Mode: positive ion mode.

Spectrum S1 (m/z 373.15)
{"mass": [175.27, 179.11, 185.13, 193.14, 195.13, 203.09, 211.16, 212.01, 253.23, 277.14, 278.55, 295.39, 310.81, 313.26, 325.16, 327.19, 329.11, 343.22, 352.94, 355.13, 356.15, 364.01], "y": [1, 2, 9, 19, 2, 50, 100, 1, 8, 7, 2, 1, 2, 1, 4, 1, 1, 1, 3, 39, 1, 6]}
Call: Ion formula probably C15H26NaO9+. This spectrum alone may not be enough to confirm it. RT = 460 s CE 35.

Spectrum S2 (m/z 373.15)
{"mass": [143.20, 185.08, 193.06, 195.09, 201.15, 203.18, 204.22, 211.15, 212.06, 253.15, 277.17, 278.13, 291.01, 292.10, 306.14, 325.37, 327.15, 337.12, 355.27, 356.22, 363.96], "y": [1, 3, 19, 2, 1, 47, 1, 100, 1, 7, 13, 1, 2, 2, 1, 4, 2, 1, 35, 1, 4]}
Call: Ion formula probably C15H26NaO9+. This spectrum alone may not be enough to confirm it. RT = 462 s CE 35.

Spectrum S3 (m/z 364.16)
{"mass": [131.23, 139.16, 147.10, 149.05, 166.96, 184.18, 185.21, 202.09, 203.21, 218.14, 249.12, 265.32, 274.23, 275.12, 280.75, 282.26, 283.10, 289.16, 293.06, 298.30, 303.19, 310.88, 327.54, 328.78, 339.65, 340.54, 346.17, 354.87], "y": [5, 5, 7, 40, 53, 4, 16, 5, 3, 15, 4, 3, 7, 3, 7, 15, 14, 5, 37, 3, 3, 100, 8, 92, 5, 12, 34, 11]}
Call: Ion formula probably C15H26NO9+. This spectrum alone may not be enough to confirm it. RT = 919 s CE 35.

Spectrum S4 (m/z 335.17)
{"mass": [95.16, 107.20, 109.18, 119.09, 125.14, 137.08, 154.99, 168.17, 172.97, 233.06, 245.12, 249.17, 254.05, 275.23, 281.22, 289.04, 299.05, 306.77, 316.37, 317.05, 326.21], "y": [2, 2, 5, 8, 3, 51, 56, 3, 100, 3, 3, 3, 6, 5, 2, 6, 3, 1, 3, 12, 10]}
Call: Ion formula probably C16H23N4O4+. This spectrum alone may not be enough to confirm it. RT = 1026 s CE 35.

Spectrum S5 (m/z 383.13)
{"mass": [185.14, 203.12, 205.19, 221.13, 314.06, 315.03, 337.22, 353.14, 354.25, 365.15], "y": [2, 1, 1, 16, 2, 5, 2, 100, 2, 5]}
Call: Ion formula probably C16H24NaO9+. This spectrum alone may not be enough to confirm it. RT = 1044 s CE 35.

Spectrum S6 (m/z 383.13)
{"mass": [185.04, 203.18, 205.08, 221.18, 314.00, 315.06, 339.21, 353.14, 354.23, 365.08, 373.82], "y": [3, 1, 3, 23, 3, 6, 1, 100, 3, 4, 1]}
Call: Ion formula probably C16H24NaO9+. This spectrum alone may not be enough to confirm it. RT = 1047 s CE 35.

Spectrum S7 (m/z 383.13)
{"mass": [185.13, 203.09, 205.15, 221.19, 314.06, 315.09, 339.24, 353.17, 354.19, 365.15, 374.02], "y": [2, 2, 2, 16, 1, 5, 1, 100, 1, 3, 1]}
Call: Ion formula probably C16H24NaO9+. This spectrum alone may not be enough to confirm it. RT = 1048 s CE 35.

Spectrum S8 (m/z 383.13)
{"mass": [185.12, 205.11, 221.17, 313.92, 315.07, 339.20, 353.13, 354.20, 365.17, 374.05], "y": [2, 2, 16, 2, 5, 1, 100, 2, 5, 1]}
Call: Ion formula probably C16H24NaO9+. This spectrum alone may not be enough to confirm it. RT = 1050 s CE 35.

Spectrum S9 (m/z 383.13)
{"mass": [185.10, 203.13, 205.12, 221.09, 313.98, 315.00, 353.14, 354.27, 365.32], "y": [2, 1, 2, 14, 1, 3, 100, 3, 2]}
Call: Ion formula probably C16H24NaO9+. This spectrum alone may not be enough to confirm it. RT = 1051 s CE 35.

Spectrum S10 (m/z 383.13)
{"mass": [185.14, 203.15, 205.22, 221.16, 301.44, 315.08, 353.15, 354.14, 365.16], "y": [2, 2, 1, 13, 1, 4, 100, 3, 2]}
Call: Ion formula probably C16H24NaO9+. This spectrum alone may not be enough to confirm it. RT = 1054 s CE 35.

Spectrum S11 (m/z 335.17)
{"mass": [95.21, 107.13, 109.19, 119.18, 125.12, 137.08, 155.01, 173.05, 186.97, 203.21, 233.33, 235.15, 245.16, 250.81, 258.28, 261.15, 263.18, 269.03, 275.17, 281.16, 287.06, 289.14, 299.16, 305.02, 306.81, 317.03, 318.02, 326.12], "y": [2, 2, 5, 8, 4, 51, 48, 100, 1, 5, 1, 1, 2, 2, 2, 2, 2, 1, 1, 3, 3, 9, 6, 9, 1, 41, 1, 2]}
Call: Ion formula probably C16H23N4O4+. This spectrum alone may not be enough to confirm it. Confidence 0.71. RT = 1061 s CE 35.
Chance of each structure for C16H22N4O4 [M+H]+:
  O=C(O)C1CCCN1C(=O)C1CCCN1C(=O)CCc1cnc[nH]1 (in silico): 14%
  not listed: 86%

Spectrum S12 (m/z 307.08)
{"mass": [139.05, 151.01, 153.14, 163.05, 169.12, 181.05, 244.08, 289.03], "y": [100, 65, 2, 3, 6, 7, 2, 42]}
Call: Ion formula probably C15H15O7+. This spectrum alone may not be enough to confirm it. RT = 1161 s CE 35.

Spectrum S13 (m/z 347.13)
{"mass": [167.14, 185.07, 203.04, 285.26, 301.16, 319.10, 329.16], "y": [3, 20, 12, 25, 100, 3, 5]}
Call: Composition C13H24NaO9+; not identified further. This scan alone may not settle the call. RT = 1175 s CE 35.

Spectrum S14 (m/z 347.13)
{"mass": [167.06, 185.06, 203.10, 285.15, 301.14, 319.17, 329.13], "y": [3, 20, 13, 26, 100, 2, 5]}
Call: Composition C13H24NaO9+; not identified further. This scan alone may not settle the call. RT = 1180 s CE 35.

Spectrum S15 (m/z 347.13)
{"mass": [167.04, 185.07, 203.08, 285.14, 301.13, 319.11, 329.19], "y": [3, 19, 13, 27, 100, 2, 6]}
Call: Composition C13H24NaO9+; not identified further. This scan alone may not settle the call. RT = 1181 s CE 35.

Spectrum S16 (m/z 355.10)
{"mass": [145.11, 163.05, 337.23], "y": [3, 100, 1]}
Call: Ion formula probably C16H19O9+. This spectrum alone may not be enough to confirm it. RT = 1224 s CE 35.

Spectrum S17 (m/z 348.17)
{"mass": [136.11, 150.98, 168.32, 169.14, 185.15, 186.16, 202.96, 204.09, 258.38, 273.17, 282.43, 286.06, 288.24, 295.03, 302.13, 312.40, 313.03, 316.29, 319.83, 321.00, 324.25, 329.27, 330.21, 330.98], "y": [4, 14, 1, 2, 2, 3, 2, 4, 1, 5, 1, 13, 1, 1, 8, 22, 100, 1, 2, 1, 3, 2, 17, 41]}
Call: Ion formula probably C15H26NO8+. This spectrum alone may not be enough to confirm it. RT = 1340 s CE 35.

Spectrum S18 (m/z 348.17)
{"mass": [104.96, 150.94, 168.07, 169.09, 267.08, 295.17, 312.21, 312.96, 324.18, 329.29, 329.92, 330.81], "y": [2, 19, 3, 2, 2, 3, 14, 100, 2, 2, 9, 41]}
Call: Ion formula probably C15H26NO8+. This spectrum alone may not be enough to confirm it. RT = 1353 s CE 35.

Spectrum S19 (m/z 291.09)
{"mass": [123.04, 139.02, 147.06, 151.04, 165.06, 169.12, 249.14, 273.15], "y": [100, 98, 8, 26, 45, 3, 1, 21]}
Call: Ion formula probably C15H15O6+. This spectrum alone may not be enough to confirm it. RT = 1440 s CE 35.

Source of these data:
Study organism: Eucommia ulmoides
Mass spectrometer: LTQ-FT (Thermo Fisher Scientific)
This injection: isolate: KDRI2022_SE33_EU0001; organism: Eucommia ulmoides; tissue: leaf
Data set: Eucommia ulmoides leaf metabolite analysis
